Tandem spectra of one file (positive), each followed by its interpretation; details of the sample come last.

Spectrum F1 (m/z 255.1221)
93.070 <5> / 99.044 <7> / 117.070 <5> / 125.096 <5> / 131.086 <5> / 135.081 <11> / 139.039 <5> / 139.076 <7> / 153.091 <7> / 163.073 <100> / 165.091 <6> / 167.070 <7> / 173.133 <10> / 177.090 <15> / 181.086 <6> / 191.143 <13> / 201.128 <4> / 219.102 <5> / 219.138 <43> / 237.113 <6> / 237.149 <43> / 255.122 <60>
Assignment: Likely formula C13H18O5 ([M+H]+, ion C13H19O5+). Some main peaks are unassigned, so the spectrum may be mixed. Retention time: 204 s.

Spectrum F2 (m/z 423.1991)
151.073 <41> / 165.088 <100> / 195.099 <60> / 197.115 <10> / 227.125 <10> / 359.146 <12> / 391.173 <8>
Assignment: Unknown. Retention time: 211 s.

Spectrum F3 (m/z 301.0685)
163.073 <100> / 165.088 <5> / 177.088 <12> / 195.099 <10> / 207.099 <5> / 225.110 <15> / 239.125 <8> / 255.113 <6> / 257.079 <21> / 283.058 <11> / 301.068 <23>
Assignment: Likely formula C14H14O6 ([M+Na]+, ion C14H14NaO6+). Retention time: 210 s.

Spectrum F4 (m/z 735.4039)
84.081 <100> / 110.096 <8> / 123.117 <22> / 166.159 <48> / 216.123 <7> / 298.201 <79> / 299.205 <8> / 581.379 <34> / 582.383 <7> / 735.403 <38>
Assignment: Fragments with one fitting formula: 166.159 C11H20N+, 123.117 C9H15+, 110.096 C7H12N+, 84.081 C5H10N+. Retention time: 206 s.

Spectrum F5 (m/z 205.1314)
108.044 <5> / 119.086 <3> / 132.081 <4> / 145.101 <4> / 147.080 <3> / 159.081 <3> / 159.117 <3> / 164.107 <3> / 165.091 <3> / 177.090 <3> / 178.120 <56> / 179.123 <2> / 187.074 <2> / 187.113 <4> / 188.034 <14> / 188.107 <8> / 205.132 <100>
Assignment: Tentative composition C10H18N2NaO+. This scan alone may not settle the call. (p = 0.81). Retention time: 213 s.
Fragment ions: 205.132: C10H18N2NaO+ precursor | 178.120: C9H17NNaO+ (loss of HCN) | 164.107: C10H14NO+ (loss of H4NNa) | 132.081: C9H10N+ (loss of CH8NNaO) | 119.086: C9H11+ (loss of CH7N2NaO) | 108.044: C6H6NO+ (loss of C4H12NNa)

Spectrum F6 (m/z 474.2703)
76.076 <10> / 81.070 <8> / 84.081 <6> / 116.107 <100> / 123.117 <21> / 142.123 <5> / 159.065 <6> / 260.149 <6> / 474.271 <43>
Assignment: Tentative composition C23H40NO9+. (p = 0.51). Retention time: 216 s.
Fragment ions: 474.271: C23H40NO9+ precursor | 260.149: C12H22NO5+ | 159.065: C7H11O4+ | 142.123: C8H16NO+ | 123.117: C9H15+ | 116.107: C6H14NO+ | 84.081: C5H10N+ | 81.070: C6H9+ | 76.076: C3H10NO+

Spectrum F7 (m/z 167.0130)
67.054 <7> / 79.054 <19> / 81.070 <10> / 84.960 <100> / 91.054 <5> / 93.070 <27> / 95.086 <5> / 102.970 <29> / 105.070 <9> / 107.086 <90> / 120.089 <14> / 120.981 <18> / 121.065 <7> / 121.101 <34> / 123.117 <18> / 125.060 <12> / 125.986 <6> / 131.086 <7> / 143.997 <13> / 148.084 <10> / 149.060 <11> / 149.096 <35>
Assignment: Likely inorganic or metal-containing ion. This scan alone may not settle the call. (p = 0.78). Retention time: 204 s.

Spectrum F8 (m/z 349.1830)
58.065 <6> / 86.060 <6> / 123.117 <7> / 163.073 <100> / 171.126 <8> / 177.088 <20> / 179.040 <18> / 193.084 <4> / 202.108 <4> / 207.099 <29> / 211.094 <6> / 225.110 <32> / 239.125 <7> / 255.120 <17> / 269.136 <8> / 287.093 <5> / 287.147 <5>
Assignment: [M+H]+ of C12H24N6O6; a weak lead is COCN(CO)c1nc(N(CO)CO)nc(N(COC)COC)n1 or something close to it. (p = 0.52). Retention time: 204 s.
Fragment ions: 287.147: C10H19N6O4+ (loss of C2H6O2) | 269.136: C10H17N6O3+ (loss of C2H8O3) | 255.120: C9H15N6O3+ (loss of C3H10O3) | 239.125: C9H15N6O2+ | 202.108: C9H16NO4+ | 177.088: C7H9N6+ | 163.073: C6H7N6+ | 86.060: C4H8NO+ | 58.065: C3H8N+
Ranked candidates for C12H24N6O6 [M+H]+: COCN(CO)c1nc(N(CO)COC)nc(N(CO)COC)n1: 0.30 | COCN(CO)c1nc(N(CO)CO)nc(N(COC)COC)n1: 0.26 | something else: 0.44

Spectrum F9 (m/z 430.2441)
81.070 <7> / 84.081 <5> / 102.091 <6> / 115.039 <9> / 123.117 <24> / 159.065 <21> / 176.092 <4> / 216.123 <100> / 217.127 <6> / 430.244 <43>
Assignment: [M+H]+ of C21H35NO8, probably COC(=O)CCC(=O)OCCN1C(C)(C)CC(OC(=O)CCC(=O)OC)CC1(C)C. (p = 0.77). Retention time: 209 s.
Fragment ions: 430.244: C21H36NO8+ precursor | 216.123: C10H18NO4+ | 176.092: C7H14NO4+ | 159.065: C7H11O4+ (piece *CCOC(=O)CCC(=O)OC) | 123.117: C9H15+ | 115.039: C5H7O3+ (piece *C(=O)CCC(=O)OC) | 102.091: C5H12NO+ | 84.081: C5H10N+ tetrahydropyridinium (piperidine type) | 81.070: C6H9+
Ranked candidates for C21H35NO8 [M+H]+: COC(=O)CCC(=O)OCCN1C(C)(C)CC(OC(=O)CCC(=O)OC)CC1(C)C: 0.77 | something else: 0.23

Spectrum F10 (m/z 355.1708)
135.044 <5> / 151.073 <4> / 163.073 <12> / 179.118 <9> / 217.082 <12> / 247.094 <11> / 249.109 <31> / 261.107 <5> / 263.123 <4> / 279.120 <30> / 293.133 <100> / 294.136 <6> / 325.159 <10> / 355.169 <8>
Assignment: Tentative composition C12H24N6NaO5+. (p = 0.58). Retention time: 217 s.
Fragment ions: 355.169: C12H24N6NaO5+ precursor | 325.159: C11H22N6NaO4+ (loss of CH2O) | 293.133: C10H18N6NaO3+ (loss of C2H6O2) | 263.123: C9H16N6NaO2+ (loss of C3H8O3) | 249.109: C10H13N6O2+ | 217.082: C8H13N2O5+ | 179.118: C10H15N2O+ | 135.044: C8H7O2+
Ranked candidates for C12H24N6O5 [M+Na]+: COCN(COC)c1nc(NCO)nc(N(COC)COC)n1: 0.18 | COCNc1nc(N(CO)COC)nc(N(COC)COC)n1: 0.17 | something else: 0.65

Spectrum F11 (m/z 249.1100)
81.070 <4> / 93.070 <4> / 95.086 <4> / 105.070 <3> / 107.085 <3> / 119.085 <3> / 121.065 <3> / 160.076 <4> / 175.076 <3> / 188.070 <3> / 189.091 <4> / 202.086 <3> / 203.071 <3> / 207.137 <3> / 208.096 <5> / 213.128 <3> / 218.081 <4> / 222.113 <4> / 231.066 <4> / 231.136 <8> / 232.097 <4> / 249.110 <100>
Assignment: The ion is C12H18NaO4+. Another ion of the same compound would help confirm this. Retention time: 212 s.

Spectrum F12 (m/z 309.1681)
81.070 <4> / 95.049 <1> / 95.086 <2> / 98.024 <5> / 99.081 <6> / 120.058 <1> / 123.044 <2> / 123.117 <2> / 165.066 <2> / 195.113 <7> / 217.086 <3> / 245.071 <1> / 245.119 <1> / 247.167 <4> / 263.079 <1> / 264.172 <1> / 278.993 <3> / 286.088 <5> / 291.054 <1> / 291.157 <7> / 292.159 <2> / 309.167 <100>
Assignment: Precursor loses H2O to 291.157. Fragments with one fitting formula: 123.117 C9H15+, 123.044 C7H7O2+, 99.081 C6H11O+, 98.024 C4H4NO2+, 95.086 C7H11+, 95.049 C6H7O+, 81.070 C6H9+. Retention time: 208 s.

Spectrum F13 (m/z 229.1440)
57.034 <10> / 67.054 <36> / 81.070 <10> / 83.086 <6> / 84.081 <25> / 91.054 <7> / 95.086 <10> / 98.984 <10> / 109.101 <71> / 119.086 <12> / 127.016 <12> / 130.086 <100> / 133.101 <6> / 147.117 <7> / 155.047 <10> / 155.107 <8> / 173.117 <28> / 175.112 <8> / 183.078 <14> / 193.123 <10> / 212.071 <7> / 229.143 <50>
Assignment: Fragments with one fitting formula: 173.117 C9H17O3+, 155.107 C9H15O2+, 109.101 C8H13+, 95.086 C7H11+, 84.081 C5H10N+, 83.086 C6H11+, 81.070 C6H9+, 67.054 C5H7+, 57.034 C3H5O+. Retention time: 205 s.

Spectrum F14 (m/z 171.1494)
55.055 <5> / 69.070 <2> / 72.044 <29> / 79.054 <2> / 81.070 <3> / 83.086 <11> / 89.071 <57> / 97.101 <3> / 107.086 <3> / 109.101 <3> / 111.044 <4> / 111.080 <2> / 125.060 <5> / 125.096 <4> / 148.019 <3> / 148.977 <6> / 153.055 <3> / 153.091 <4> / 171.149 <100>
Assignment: Tentatively 3-Cyclohexyl-1,1-dimethylurea, CN(C)C(=O)NC1CCCCC1 (C9H18N2O, [M+H]+). (p = 0.61). Retention time: 209 s.
Fragment ions: 171.149: C9H19N2O+ precursor | 125.096: C8H13O+ (loss of CH6N2) | 111.080: C7H11O+ (loss of C2H8N2) | 109.101: C8H13+ (loss of CH6N2O) | 107.086: C8H11+ (loss of CH8N2O) | 97.101: C7H13+ (loss of C2H6N2O) | 89.071: C3H9N2O+ (loss of C6H10) | 83.086: C6H11+ (loss of C3H8N2O) | 81.070: C6H9+ (loss of C3H10N2O) | 79.054: C6H7+ (loss of C3H12N2O) | 72.044: C3H6NO+ (loss of C6H13N) | 69.070: C5H9+ | 55.055: C4H7+
Ranked candidates for C9H18N2O [M+H]+: 3-Cyclohexyl-1,1-dimethylurea, CN(C)C(=O)NC1CCCCC1: 0.61 | something else: 0.39

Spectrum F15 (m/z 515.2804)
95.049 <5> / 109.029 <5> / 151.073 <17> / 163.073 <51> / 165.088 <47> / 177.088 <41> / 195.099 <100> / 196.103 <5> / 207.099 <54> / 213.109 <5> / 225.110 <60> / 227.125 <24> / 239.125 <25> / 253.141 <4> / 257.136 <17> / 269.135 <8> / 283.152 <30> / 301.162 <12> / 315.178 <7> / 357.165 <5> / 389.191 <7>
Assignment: Fragments with one fitting formula: 95.049 C6H7O+. Retention time: 213 s.

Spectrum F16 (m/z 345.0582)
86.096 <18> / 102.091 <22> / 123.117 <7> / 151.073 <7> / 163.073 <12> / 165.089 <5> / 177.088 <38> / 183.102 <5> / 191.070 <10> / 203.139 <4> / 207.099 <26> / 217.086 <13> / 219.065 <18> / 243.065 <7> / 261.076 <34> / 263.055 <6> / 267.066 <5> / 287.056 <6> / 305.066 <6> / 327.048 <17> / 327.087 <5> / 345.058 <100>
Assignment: Precursor loses H2O to 327.048. Fragments with one fitting formula: 123.117 C9H15+, 102.091 C5H12NO+, 86.096 C5H12N+. Retention time: 214 s.

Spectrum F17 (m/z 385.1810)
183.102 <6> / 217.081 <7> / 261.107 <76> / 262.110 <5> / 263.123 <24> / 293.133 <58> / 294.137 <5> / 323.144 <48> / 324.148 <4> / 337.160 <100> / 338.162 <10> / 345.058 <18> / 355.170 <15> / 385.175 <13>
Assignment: Tentative composition C13H26N6NaO6+. (p = 0.67). Retention time: 215 s.
Fragment ions: 355.170: C12H24N6NaO5+ (loss of CH2O) | 337.160: C12H22N6NaO4+ (loss of CH4O2) | 323.144: C11H20N6NaO4+ (loss of C2H6O2) | 293.133: C10H18N6NaO3+ (loss of C3H8O3) | 261.107: C8H15N5O5+• | 217.081: C8H13N2O5+
Ranked candidates for C13H26N6O6 [M+Na]+: COCN(COC)c1nc(N(CO)CO)nc(N(COC)COC)n1: 0.31 | COCN(CO)c1nc(N(CO)COC)nc(N(COC)COC)n1: 0.12 | something else: 0.57

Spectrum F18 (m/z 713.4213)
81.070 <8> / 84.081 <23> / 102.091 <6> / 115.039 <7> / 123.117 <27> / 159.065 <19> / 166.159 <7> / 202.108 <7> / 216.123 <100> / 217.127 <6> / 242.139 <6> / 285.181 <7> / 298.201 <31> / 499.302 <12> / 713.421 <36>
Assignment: Tentative composition C36H61N2O12+. (p = 0.67). Retention time: 206 s.
Fragment ions: 713.421: C36H61N2O12+ precursor | 499.302: C25H43N2O8+ | 298.201: C16H28NO4+ | 285.181: C14H25N2O4+ | 242.139: C12H20NO4+ | 216.123: C10H18NO4+ | 202.108: C9H16NO4+ | 166.159: C11H20N+ | 159.065: C7H11O4+ | 123.117: C9H15+ | 115.039: C5H7O3+ | 102.091: C5H12NO+ | 84.081: C5H10N+ | 81.070: C6H9+

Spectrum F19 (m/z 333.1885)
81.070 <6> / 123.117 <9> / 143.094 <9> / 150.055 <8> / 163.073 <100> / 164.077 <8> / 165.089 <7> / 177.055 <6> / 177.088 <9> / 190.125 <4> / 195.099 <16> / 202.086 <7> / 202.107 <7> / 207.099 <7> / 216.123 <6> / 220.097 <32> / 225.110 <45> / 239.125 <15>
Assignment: [M+H]+ of C12H24N6O5; a weak lead is COCNc1nc(N(CO)COC)nc(N(COC)COC)n1 or something close to it. (p = 0.51). Retention time: 214 s.
Fragment ions: 239.125: C9H15N6O2+ (loss of C3H10O3) | 202.107: C9H16NO4+ | 177.088: C7H9N6+ | 165.089: C6H9N6+ | 163.073: C6H7N6+ | 150.055: C8H8NO2+ | 81.070: C6H9+
Ranked candidates for C12H24N6O5 [M+H]+: COCN(COC)c1nc(NCO)nc(N(COC)COC)n1: 0.15 | COCNc1nc(N(CO)COC)nc(N(COC)COC)n1: 0.10 | something else: 0.75

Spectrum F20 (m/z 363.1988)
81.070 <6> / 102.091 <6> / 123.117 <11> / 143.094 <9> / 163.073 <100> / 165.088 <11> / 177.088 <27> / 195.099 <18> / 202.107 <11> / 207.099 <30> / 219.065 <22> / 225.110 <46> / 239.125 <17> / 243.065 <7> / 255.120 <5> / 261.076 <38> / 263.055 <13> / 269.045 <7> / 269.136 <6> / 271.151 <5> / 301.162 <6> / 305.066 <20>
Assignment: Likely formula C13H26N6O6 ([M+H]+, ion C13H27N6O6+). Retention time: 214 s.

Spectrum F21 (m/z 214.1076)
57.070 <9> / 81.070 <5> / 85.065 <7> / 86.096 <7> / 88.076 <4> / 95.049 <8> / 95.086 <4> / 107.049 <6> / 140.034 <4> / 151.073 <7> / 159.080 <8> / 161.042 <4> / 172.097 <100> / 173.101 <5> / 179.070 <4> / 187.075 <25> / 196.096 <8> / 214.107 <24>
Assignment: Likely formula C10H15NO4 ([M+H]+, ion C10H16NO4+). (p = 0.88). Retention time: 209 s.
Fragment ions: 214.107: C10H16NO4+ precursor | 196.096: C10H14NO3+ (loss of H2O) | 179.070: C10H11O3+ (loss of H2O + NH3) | 172.097: C8H14NO3+ (loss of C2H2O) | 140.034: C6H6NO3+ (loss of C4H10O) | 107.049: C7H7O+ | 95.086: C7H11+ | 95.049: C6H7O+ | 88.076: C4H10NO+ | 86.096: C5H12N+ | 85.065: C5H9O+ | 81.070: C6H9+ | 57.070: C4H9+

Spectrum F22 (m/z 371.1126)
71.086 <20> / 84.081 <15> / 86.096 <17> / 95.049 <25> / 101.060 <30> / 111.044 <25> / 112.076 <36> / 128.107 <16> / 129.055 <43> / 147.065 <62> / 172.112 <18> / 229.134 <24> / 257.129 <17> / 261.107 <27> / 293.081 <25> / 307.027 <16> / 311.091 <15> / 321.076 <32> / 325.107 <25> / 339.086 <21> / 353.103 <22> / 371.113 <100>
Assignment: Precursor loses H2O to 353.103, CH4O to 339.086, CH2O2 to 325.107, C2H4O2 to 311.091. Fragments with one fitting formula: 147.065 C6H11O4+, 129.055 C6H9O3+, 128.107 C7H14NO+, 112.076 C6H10NO+, 111.044 C6H7O2+, 101.060 C5H9O2+, 95.049 C6H7O+, 86.096 C5H12N+, 84.081 C5H10N+, 71.086 C5H11+. Retention time: 210 s.

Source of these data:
Species: Alternaria
MS platform: Q Exactive
Preparation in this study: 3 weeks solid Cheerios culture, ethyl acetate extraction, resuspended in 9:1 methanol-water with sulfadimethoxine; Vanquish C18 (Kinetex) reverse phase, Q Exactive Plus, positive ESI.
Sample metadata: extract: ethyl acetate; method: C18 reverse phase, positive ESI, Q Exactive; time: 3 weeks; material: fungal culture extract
Project: Chemical and Genetic Fungal Diversity
Keywords: LCMS, ALTERNARIA
Accession: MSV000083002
